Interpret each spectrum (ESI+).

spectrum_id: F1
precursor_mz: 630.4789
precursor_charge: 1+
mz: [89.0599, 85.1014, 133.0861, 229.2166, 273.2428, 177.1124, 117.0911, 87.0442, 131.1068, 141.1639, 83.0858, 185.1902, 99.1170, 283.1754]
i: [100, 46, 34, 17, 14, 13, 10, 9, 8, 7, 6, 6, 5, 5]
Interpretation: Tentatively CCCCCCCCCCCOCCOCCOCCOCCOCCOCCOCCOCCOCCOCCO or a related isomer (C31H64O11, [M+NH4]+). Class: Organooxygen compounds. RT 10.5 min.
Annotated peaks: 283.1754 C12H27O7+; 273.2428 C16H33O3+; 229.2166 C14H29O2+; 185.1902 C12H25O+; 177.1124 C8H17O4+; 141.1639 C10H21+; 133.0861 C6H13O3+; 131.1068 C7H15O2+; 117.0911 C6H13O2+; 99.1170 C7H15+; 89.0599 C4H9O2+; 87.0442 C4H7O2+; 85.1014 C6H13+; 83.0858 C6H11+

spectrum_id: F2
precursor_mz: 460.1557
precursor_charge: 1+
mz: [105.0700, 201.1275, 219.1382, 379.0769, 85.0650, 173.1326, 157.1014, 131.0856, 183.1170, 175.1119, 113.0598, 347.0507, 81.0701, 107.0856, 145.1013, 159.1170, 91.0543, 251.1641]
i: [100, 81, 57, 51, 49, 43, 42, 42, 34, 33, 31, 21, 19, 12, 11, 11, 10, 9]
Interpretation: Ranked ion formulas (unconfirmed): C18H26N3O11+ (score 0.13, explains 100%). By mass alone: 173.1326 C13H17+, 159.1170 C12H15+, 157.1014 C12H13+, 145.1013 C11H13+, 131.0856 C10H11+, 113.0598 C6H9O2+, 107.0856 C8H11+, 105.0700 C8H9+, 91.0543 C7H7+, 85.0650 C5H9O+, 81.0701 C6H9+. RT 10.6 min.

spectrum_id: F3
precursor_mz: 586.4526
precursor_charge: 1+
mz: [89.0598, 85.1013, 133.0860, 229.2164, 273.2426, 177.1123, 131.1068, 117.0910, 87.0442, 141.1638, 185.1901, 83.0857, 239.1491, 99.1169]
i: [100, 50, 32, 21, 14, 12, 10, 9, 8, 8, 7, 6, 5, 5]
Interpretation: Tentatively CCCCCCCCCCCOCCOCCOCCOCCOCCOCCOCCOCCOCCO or a related isomer (C29H60O10, [M+NH4]+). Class: Organooxygen compounds. RT 10.6 min.
Annotated peaks: 273.2426 C16H33O3+; 239.1491 C10H23O6+; 229.2164 C14H29O2+; 185.1901 C12H25O+; 177.1123 C8H17O4+; 141.1638 C10H21+; 133.0860 C6H13O3+; 131.1068 C7H15O2+; 117.0910 C6H13O2+; 99.1169 C7H15+; 89.0598 C4H9O2+; 87.0442 C4H7O2+; 85.1013 C6H13+; 83.0857 C6H11+

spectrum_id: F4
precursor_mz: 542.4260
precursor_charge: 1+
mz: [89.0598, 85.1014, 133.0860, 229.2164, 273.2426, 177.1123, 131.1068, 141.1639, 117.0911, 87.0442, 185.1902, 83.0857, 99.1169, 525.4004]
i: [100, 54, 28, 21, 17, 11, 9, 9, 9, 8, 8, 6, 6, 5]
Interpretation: Tentatively CCCCCCCCCCCOCCOCCOCCOCCOCCOCCOCCOCCO or a related isomer (C27H56O9, [M+NH4]+). Class: Organooxygen compounds. RT 10.6 min.
Annotated peaks: 525.4004 C27H57O9+; 273.2426 C16H33O3+; 229.2164 C14H29O2+; 185.1902 C12H25O+; 177.1123 C8H17O4+; 141.1639 C10H21+; 133.0860 C6H13O3+; 131.1068 C7H15O2+; 117.0911 C6H13O2+; 99.1169 C7H15+; 89.0598 C4H9O2+; 87.0442 C4H7O2+; 85.1014 C6H13+; 83.0857 C6H11+

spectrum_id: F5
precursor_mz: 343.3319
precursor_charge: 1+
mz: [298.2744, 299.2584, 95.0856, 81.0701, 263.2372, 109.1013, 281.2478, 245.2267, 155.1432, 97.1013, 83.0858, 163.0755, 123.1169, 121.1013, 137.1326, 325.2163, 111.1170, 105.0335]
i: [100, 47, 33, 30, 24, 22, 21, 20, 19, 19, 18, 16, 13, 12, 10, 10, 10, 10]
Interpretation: Neutral losses: C2H7N to 298.2744. By mass alone: 155.1432 C10H19O+, 137.1326 C10H17+, 123.1169 C9H15+, 121.1013 C9H13+, 111.1170 C8H15+, 109.1013 C8H13+, 97.1013 C7H13+, 95.0856 C7H11+, 83.0858 C6H11+, 81.0701 C6H9+. RT 10.6 min.

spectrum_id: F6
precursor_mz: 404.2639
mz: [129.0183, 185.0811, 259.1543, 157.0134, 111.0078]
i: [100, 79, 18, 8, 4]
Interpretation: C20H38NO7+; most likely C20H34O7 as [M+NH4]+. No structure assigned. Class: Carboxylic acids and derivatives. RT 10.6 min.
Annotated peaks: 259.1543 C13H23O5+; 185.0811 C9H13O4+; 157.0134 C6H5O5+; 129.0183 C5H5O4+; 111.0078 C5H3O3+

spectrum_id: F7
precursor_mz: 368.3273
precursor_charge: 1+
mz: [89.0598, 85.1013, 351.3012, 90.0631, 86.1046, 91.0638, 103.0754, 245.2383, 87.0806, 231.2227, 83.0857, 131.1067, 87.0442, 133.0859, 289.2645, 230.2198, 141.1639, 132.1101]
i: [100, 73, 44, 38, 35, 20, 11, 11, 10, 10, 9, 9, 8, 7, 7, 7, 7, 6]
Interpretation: Ranked ion formulas (unconfirmed): C21H42N3O2+ (score 0.88, explains 59%). If right, neutral C21H41N3O2, [M+H]+. Assuming C21H42N3O2+: fragments: 351.3012 C21H39N2O2+, 289.2645 C19H33N2+, 141.1639 C10H21+, 131.1067 C7H15O2+, 103.0754 C5H11O2+, 87.0806 C5H11O+, 87.0442 C4H7O2+, 85.1013 C6H13+, 83.0857 C6H11+. Neutral losses: NH3 to 351.3012. RT 10.7 min.

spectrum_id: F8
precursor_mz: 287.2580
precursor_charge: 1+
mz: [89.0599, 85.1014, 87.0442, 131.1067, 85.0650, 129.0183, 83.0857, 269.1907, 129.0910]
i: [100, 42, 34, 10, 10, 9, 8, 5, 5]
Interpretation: C17H35O3+; most likely C17H34O3 as [M+H]+. No structure assigned. RT 10.7 min.
Chance of each structure for C17H34O3 [M+H]+: 1-[2-(2-prop-2-enoxyethoxy)ethoxy]decane, C=CCOCCOCCOCCCCCCCCCC, p=0.44; other, p=0.56
Annotated peaks: 131.1067 C7H15O2+; 129.0910 C7H13O2+; 87.0442 C4H7O2+; 85.1014 C6H13+; 85.0650 C5H9O+; 83.0857 C6H11+

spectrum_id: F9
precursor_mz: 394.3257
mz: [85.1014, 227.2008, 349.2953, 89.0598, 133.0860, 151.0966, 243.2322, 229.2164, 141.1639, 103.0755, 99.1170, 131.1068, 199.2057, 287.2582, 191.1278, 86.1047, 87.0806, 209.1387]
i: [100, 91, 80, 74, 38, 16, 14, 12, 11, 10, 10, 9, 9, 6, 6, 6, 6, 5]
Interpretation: Tentative composition C21H45O6+. What was isolated is the M+1 isotope of that ion. RT 10.7 min.

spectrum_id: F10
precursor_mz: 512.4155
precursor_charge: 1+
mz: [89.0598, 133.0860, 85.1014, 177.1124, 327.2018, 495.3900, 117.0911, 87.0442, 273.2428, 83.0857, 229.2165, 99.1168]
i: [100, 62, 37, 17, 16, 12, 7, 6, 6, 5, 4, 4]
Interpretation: Tentatively Dodecylheptaglycol, CCCCCCCCCCCCOCCOCCOCCOCCOCCOCCOCCO or a related isomer (C26H54O8, [M+NH4]+). RT 10.7 min.
Chance of each structure for C26H54O8 [M+NH4]+: Dodecylheptaglycol, CCCCCCCCCCCCOCCOCCOCCOCCOCCOCCOCCO, p=0.69; other, p=0.31
Annotated peaks: 495.3900 C26H55O8+; 327.2018 C14H31O8+; 273.2428 C16H33O3+; 229.2165 C14H29O2+; 177.1124 C8H17O4+; 133.0860 C6H13O3+; 117.0911 C6H13O2+; 99.1168 C7H15+; 89.0598 C4H9O2+; 87.0442 C4H7O2+; 85.1014 C6H13+; 83.0857 C6H11+

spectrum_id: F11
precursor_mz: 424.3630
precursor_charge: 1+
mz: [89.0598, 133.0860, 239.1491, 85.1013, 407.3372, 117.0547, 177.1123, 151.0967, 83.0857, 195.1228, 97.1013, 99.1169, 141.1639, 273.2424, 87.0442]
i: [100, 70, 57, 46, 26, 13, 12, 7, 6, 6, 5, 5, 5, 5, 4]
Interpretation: [M+NH4]+ of C22H46O6; probably Laureth-5, CCCCCCCCCCCCOCCOCCOCCOCCOCCO or a near isomer. Class: Organooxygen compounds. RT 10.7 min.
Chance of each structure for C22H46O6 [M+NH4]+: Laureth-5, CCCCCCCCCCCCOCCOCCOCCOCCOCCO, p=0.80; other, p=0.20
Annotated peaks: 407.3372 C22H47O6+; 239.1491 C10H23O6+; 195.1228 C8H19O5+; 151.0967 C6H15O4+; 141.1639 C10H21+; 117.0547 C5H9O3+; 99.1169 C7H15+; 97.1013 C7H13+; 87.0442 C4H7O2+; 85.1013 C6H13+; 83.0857 C6H11+

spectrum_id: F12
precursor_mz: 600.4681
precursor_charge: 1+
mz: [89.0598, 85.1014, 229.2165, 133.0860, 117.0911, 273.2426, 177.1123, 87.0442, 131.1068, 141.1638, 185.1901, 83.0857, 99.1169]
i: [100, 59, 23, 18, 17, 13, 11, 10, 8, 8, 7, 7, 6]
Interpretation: [M+NH4]+ of C30H62O10; probably Polidocanol, CCCCCCCCCCCCOCCOCCOCCOCCOCCOCCOCCOCCOCCO or a near isomer. Class: Organooxygen compounds. RT 10.7 min.
Annotated peaks: 273.2426 C16H33O3+; 229.2165 C14H29O2+; 185.1901 C12H25O+; 177.1123 C8H17O4+; 141.1638 C10H21+; 133.0860 C6H13O3+; 131.1068 C7H15O2+; 117.0911 C6H13O2+; 99.1169 C7H15+; 89.0598 C4H9O2+; 87.0442 C4H7O2+; 85.1014 C6H13+; 83.0857 C6H11+

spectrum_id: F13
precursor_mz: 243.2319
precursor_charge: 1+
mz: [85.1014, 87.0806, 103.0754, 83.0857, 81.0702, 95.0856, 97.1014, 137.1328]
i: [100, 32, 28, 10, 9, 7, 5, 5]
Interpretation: C15H31O2+; most likely C15H30O2 as [M+H]+. No structure assigned. RT 10.7 min.
Annotated peaks: 103.0754 C5H11O2+; 97.1014 C7H13+; 95.0856 C7H11+; 87.0806 C5H11O+; 85.1014 C6H13+; 83.0857 C6H11+; 81.0702 C6H9+

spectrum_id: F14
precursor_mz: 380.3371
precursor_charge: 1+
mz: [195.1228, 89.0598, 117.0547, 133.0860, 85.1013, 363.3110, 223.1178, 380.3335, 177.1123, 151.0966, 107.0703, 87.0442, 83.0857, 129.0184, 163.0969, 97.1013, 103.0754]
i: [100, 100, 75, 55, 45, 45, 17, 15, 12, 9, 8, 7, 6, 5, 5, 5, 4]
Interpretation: Tentatively 3,6,9,12-Tetraoxatetracosan-1-ol, CCCCCCCCCCCCOCCOCCOCCOCCO or a related isomer (C20H42O5, [M+NH4]+). Class: Organooxygen compounds. RT 10.7 min.
Chance of each structure for C20H42O5 [M+NH4]+: 3,6,9,12-Tetraoxatetracosan-1-ol, CCCCCCCCCCCCOCCOCCOCCOCCO, p=0.69; 2-[2-[2-[2-(3-methylundecoxy)ethoxy]ethoxy]ethoxy]ethanol, CCCCCCCCC(C)CCOCCOCCOCCOCCO, p=0.03; other, p=0.28
Annotated peaks: 380.3335 C20H46NO5+ (precursor); 363.3110 C20H43O5+; 195.1228 C8H19O5+; 163.0969 C7H15O4+; 151.0966 C6H15O4+; 117.0547 C5H9O3+; 107.0703 C4H11O3+; 103.0754 C5H11O2+; 97.1013 C7H13+; 87.0442 C4H7O2+; 85.1013 C6H13+; 83.0857 C6H11+

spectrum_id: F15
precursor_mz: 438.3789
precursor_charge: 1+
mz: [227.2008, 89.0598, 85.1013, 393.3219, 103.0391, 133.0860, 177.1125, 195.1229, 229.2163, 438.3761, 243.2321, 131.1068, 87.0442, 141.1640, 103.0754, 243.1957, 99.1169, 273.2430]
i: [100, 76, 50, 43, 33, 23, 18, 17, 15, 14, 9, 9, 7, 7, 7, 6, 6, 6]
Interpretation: C23H52NO6+; most likely C23H48O6 as [M+NH4]+. No structure assigned. RT 10.8 min.
Annotated peaks: 438.3761 C23H52NO6+ (precursor); 393.3219 C21H45O6+; 229.2163 C14H29O2+; 227.2008 C14H27O2+; 195.1229 C8H19O5+; 141.1640 C10H21+; 131.1068 C7H15O2+; 103.0754 C5H11O2+; 103.0391 C4H7O3+; 99.1169 C7H15+; 87.0442 C4H7O2+; 85.1013 C6H13+

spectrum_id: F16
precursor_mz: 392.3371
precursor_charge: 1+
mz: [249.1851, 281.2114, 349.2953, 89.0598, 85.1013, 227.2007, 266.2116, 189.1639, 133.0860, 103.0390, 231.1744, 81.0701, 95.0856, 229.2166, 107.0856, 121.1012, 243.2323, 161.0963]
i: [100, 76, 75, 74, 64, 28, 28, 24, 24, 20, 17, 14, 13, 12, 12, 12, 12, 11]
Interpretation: Tentative composition C21H46NO5+. Another ion of the same compound would help confirm this. RT 10.8 min.
Annotated peaks: 349.2953 C19H41O5+; 243.2323 C15H31O2+; 229.2166 C14H29O2+; 189.1639 C14H21+; 161.0963 C11H13O+; 121.1012 C9H13+; 107.0856 C8H11+; 103.0390 C4H7O3+; 95.0856 C7H11+; 85.1013 C6H13+; 81.0701 C6H9+

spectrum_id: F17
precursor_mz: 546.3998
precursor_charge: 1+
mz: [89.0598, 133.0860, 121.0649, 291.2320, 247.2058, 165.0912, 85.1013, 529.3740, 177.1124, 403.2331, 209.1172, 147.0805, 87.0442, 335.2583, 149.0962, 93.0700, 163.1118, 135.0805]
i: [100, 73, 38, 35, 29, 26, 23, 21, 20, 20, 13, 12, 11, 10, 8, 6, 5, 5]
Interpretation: Tentatively CCCCCCCCCc1ccc(OCCOCCOCCOCCOCCOCCOCCO)cc1 or a related isomer (C29H52O8, [M+NH4]+). Class: Benzene and substituted derivatives. RT 10.8 min.
Chance of each structure for C29H52O8 [M+NH4]+: CCCCCCCCCc1ccc(OCCOCCOCCOCCOCCOCCOCCO)cc1, p=0.22; CCCCCCC(C)(C)c1ccc(OCCOCCOCCOCCOCCOCCOCCO)cc1, p=0.18; other, p=0.60
Annotated peaks: 529.3740 C29H53O8+; 403.2331 C20H35O8+; 291.2320 C19H31O2+; 247.2058 C17H27O+; 209.1172 C12H17O3+; 165.0912 C10H13O2+; 163.1118 C11H15O+; 149.0962 C10H13O+; 147.0805 C10H11O+; 135.0805 C9H11O+; 121.0649 C8H9O+; 93.0700 C7H9+; 87.0442 C4H7O2+; 85.1013 C6H13+

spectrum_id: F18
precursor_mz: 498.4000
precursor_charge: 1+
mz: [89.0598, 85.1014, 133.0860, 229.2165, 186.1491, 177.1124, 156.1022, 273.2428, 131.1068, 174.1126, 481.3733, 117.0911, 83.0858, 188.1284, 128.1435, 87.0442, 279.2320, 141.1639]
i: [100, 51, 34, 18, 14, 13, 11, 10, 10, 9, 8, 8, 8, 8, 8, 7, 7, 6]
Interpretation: Tentatively CCCCCCCCCCCOCCOCCOCCOCCOCCOCCOCCO or a related isomer (C25H52O8, [M+NH4]+). Class: Organooxygen compounds. RT 10.8 min.
Annotated peaks: 481.3733 C25H53O8+; 273.2428 C16H33O3+; 229.2165 C14H29O2+; 188.1284 C9H18NO3+; 186.1491 C10H20NO2+; 177.1124 C8H17O4+; 174.1126 C8H16NO3+; 156.1022 C8H14NO2+; 141.1639 C10H21+; 133.0860 C6H13O3+; 131.1068 C7H15O2+; 117.0911 C6H13O2+; 89.0598 C4H9O2+; 87.0442 C4H7O2+; 85.1014 C6H13+; 83.0858 C6H11+

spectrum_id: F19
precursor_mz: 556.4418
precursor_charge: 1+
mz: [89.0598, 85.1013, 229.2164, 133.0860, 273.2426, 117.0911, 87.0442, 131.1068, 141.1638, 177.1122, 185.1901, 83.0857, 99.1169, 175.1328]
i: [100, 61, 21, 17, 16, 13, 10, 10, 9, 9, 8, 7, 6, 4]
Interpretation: Tentatively Octaethylene glycol monododecyl ether, CCCCCCCCCCCCOCCOCCOCCOCCOCCOCCOCCOCCO or a related isomer (C28H58O9, [M+NH4]+). Class: Organooxygen compounds. RT 10.8 min.
Annotated peaks: 273.2426 C16H33O3+; 229.2164 C14H29O2+; 185.1901 C12H25O+; 177.1122 C8H17O4+; 175.1328 C9H19O3+; 141.1638 C10H21+; 133.0860 C6H13O3+; 131.1068 C7H15O2+; 117.0911 C6H13O2+; 99.1169 C7H15+; 89.0598 C4H9O2+; 87.0442 C4H7O2+; 85.1013 C6H13+; 83.0857 C6H11+

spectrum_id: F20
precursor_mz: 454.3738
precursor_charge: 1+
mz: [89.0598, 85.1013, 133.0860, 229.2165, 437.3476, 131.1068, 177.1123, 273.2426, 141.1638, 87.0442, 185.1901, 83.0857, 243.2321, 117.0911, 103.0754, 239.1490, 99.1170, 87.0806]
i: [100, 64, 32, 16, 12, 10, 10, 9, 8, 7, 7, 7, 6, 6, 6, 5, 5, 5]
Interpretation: Tentatively CCCCCCCCCCCOCCOCCOCCOCCOCCOCCO or a related isomer (C23H48O7, [M+NH4]+). Class: Organooxygen compounds. RT 10.8 min.
Annotated peaks: 437.3476 C23H49O7+; 243.2321 C15H31O2+; 239.1490 C10H23O6+; 229.2165 C14H29O2+; 185.1901 C12H25O+; 177.1123 C8H17O4+; 141.1638 C10H21+; 133.0860 C6H13O3+; 131.1068 C7H15O2+; 117.0911 C6H13O2+; 103.0754 C5H11O2+; 99.1170 C7H15+; 89.0598 C4H9O2+; 87.0806 C5H11O+; 87.0442 C4H7O2+; 85.1013 C6H13+; 83.0857 C6H11+

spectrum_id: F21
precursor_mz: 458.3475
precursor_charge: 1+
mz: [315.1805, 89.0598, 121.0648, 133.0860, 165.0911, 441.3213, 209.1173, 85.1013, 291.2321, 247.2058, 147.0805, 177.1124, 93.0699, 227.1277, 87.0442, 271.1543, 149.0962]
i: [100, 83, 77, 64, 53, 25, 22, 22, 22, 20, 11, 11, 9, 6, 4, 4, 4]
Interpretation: Tentatively CCCCCCCCCc1ccc(OCCOCCOCCOCCOCCO)cc1 or a related isomer (C25H44O6, [M+NH4]+). Class: Benzene and substituted derivatives. RT 10.8 min.
Chance of each structure for C25H44O6 [M+NH4]+: CCCCCCC(C)(C)c1ccc(OCCOCCOCCOCCOCCO)cc1, p=0.28; CCCCCCCCCc1ccc(OCCOCCOCCOCCOCCO)cc1, p=0.14; other, p=0.58
Annotated peaks: 441.3213 C25H45O6+; 315.1805 C16H27O6+; 271.1543 C14H23O5+; 247.2058 C17H27O+; 227.1277 C12H19O4+; 209.1173 C12H17O3+; 165.0911 C10H13O2+; 149.0962 C10H13O+; 147.0805 C10H11O+; 121.0648 C8H9O+; 93.0699 C7H9+; 87.0442 C4H7O2+; 85.1013 C6H13+

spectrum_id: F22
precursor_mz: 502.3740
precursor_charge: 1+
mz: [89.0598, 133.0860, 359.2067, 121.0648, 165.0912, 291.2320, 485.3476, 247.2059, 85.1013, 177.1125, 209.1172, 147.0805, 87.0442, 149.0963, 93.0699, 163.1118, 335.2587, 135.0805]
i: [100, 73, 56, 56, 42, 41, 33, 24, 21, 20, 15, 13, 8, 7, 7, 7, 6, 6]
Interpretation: Tentatively CCCCCCCCCc1ccc(OCCOCCOCCOCCOCCOCCO)cc1 or a related isomer (C27H48O7, [M+NH4]+). Class: Benzene and substituted derivatives. RT 10.8 min.
Chance of each structure for C27H48O7 [M+NH4]+: CCCCCCC(C)(C)c1ccc(OCCOCCOCCOCCOCCOCCO)cc1, p=0.21; CCCCCCCCCc1ccc(OCCOCCOCCOCCOCCOCCO)cc1, p=0.14; other, p=0.65
Annotated peaks: 485.3476 C27H49O7+; 359.2067 C18H31O7+; 247.2059 C17H27O+; 209.1172 C12H17O3+; 165.0912 C10H13O2+; 163.1118 C11H15O+; 149.0963 C10H13O+; 147.0805 C10H11O+; 135.0805 C9H11O+; 121.0648 C8H9O+; 93.0699 C7H9+; 87.0442 C4H7O2+; 85.1013 C6H13+

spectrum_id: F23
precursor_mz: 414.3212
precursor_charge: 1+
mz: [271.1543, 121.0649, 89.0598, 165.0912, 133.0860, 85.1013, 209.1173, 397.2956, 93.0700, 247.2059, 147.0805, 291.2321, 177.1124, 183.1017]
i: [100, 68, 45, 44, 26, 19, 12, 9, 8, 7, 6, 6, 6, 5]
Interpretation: C23H44NO5+; most likely C23H40O5 as [M+NH4]+. No structure assigned. RT 10.8 min.
Chance of each structure for C23H40O5 [M+NH4]+: CCCCCCC(C)(C)c1ccc(OCCOCCOCCOCCO)cc1, p=0.30; other, p=0.70
Annotated peaks: 397.2956 C23H41O5+; 271.1543 C14H23O5+; 209.1173 C12H17O3+; 183.1017 C10H15O3+; 165.0912 C10H13O2+; 147.0805 C10H11O+; 121.0649 C8H9O+; 93.0700 C7H9+; 85.1013 C6H13+

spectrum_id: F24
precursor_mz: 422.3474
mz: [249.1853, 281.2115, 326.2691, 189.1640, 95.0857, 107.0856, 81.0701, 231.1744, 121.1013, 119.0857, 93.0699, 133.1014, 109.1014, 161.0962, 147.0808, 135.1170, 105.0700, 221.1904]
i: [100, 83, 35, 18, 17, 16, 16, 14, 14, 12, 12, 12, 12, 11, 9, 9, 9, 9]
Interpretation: Tentative composition C22H48NO6+. A better scan would help confirm this. RT 10.8 min.
Annotated peaks: 326.2691 C19H36NO3+; 231.1744 C16H23O+; 221.1904 C15H25O+; 189.1640 C14H21+; 161.0962 C11H13O+; 147.0808 C10H11O+; 135.1170 C10H15+; 133.1014 C10H13+; 121.1013 C9H13+; 119.0857 C9H11+; 109.1014 C8H13+; 107.0856 C8H11+; 105.0700 C8H9+; 95.0857 C7H11+; 93.0699 C7H9+; 81.0701 C6H9+

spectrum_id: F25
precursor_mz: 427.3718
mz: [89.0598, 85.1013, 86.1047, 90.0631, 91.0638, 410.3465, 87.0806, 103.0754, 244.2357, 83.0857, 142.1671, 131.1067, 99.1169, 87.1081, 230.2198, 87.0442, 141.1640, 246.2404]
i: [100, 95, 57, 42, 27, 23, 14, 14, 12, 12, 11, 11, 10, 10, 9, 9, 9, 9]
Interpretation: By mass alone: 141.1640 C10H21+, 131.1067 C7H15O2+, 103.0754 C5H11O2+, 99.1169 C7H15+, 89.0598 C4H9O2+, 87.0806 C5H11O+, 87.0442 C4H7O2+, 85.1013 C6H13+, 83.0857 C6H11+. RT 10.9 min.

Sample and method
Source given for the study: environmental samples
MS platform: Q Exactive
Study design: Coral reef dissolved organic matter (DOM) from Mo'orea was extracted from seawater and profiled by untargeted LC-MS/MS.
Setting: coral reef, Mo'orea
Material: seawater DOM (PPL extract)
Method: Q Exactive LC-MS/MS, PPL extract
Dataset: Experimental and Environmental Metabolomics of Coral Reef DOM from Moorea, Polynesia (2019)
